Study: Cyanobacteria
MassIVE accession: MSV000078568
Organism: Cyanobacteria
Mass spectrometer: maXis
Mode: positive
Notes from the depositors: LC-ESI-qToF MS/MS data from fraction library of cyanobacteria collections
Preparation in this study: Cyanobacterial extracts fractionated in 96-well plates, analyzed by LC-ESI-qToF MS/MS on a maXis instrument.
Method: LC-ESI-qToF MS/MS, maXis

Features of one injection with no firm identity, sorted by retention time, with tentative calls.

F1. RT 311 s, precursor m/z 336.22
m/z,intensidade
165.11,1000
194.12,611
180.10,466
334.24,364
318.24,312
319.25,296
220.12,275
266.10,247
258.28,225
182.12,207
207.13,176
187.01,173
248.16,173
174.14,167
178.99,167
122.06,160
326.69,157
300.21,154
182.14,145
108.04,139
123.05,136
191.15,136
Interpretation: Tentative composition C19H30NO4+. Another ion of the same compound would help confirm this.

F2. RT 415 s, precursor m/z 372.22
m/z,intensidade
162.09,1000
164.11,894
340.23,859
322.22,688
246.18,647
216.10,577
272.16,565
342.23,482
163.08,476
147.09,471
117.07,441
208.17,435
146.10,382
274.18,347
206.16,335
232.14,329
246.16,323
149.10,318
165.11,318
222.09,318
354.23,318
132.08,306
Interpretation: Tentative composition C22H30NO4+.

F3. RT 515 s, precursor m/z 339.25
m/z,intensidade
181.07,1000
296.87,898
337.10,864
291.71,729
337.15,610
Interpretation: Tentative composition C18H36NaO4+.
